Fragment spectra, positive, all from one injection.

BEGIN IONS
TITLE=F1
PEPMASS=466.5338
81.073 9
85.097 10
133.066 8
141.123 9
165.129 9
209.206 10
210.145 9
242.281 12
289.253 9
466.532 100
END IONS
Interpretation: Best ion formula, uncertain: C32H68N+. A better scan would help confirm this. RT 12.2 min.

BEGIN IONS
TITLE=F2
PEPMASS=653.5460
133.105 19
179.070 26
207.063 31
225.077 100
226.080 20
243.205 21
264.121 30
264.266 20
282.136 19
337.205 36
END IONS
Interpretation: No formula scored well. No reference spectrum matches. RT 12.3 min.

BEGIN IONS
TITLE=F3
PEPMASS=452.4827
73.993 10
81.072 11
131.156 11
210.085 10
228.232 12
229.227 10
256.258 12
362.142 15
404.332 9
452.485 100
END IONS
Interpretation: Best ion formula, uncertain: C30H62NO+. A better scan would help confirm this. RT 12.4 min.

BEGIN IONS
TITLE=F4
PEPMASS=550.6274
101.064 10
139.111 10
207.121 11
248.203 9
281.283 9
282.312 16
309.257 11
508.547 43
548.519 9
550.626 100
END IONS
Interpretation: Best ion formula, uncertain: C38H80N+. Some main peaks are unassigned, so the spectrum may be mixed. RT 13.0 min.

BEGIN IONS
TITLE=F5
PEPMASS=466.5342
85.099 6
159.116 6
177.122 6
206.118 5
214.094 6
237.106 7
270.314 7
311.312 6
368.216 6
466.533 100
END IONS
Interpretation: Best ion formula, uncertain: C32H68N+. RT 12.7 min.

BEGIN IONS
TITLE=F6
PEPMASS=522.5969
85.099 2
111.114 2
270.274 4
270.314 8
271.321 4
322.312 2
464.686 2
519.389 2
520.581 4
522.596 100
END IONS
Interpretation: Best ion formula, uncertain: C36H76N+. RT 12.3 min.

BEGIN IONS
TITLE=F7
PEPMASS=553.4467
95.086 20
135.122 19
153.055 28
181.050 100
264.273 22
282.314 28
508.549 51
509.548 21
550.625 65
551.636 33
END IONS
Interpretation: Best ion formula, uncertain: C33H61O6+. Some main peaks are unassigned, so the spectrum may be mixed. RT 12.6 min.

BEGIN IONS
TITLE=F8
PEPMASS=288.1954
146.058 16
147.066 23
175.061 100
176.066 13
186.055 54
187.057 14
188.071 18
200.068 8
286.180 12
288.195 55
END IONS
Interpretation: The ion is C18H26NO2+. A better scan would help confirm this. RT 12.8 min.

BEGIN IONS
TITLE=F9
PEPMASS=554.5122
79.051 7
95.083 14
181.124 8
252.267 31 C17H34N+
264.268 100 C18H34N+
265.272 17
282.278 28 C18H36NO+
282.310 13
511.392 8
551.630 14
END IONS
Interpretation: Probably Cer 34:1;O3, C34H67NO4, as [M+H]+. RT 12.3 min.

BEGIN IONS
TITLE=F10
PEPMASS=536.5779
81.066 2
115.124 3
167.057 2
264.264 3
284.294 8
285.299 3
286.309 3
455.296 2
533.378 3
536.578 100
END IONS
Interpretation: Best ion formula, uncertain: C36H74NO+. RT 12.6 min.

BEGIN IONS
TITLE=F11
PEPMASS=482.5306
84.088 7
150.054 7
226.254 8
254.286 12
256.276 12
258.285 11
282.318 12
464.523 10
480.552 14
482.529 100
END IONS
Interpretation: The ion is C32H68NO+. A better scan would help confirm this. RT 12.9 min.

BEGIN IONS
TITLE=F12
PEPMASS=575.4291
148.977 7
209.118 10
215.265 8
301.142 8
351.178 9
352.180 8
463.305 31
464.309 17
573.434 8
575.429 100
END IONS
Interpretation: Best ion formula, uncertain: C33H60NaO6+. A better scan would help confirm this. RT 12.5 min.

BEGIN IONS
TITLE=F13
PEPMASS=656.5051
189.151 9
197.080 20 C10H13O4+
207.063 15 C11H11O4+
225.075 100 C11H13O5+
225.110 12
226.081 14
232.137 9
264.130 12
305.232 9 C16H33O5+
564.482 11 C31H66NO7+ (C6H4O lost)
END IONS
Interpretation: Best ion formula, uncertain: C37H70NO8+. A better scan would help confirm this. RT 12.1 min.

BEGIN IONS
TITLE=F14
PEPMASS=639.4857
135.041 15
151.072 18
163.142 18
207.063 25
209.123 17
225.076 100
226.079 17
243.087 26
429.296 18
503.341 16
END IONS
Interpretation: Best ion formula, uncertain: C37H67O8+. Another ion of the same compound would help confirm this. Some main peaks are unassigned, so the spectrum may be mixed. RT 12.1 min.

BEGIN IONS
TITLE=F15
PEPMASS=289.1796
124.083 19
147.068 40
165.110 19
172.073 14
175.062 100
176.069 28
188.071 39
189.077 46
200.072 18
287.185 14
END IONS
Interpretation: No formula scored well. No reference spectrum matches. RT 12.9 min.

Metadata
Organism or sample type: Pseudomonas aeruginosa
Mass spectrometer: maXis
Study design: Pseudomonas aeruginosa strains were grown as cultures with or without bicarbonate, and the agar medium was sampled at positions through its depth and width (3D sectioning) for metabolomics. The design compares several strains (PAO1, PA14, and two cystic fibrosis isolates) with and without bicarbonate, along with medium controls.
Treatment: bicarbonate
Strain: PA14
Title: Bicarbonate and Pseudomonas 3D
Keywords: 3D Microbial culture
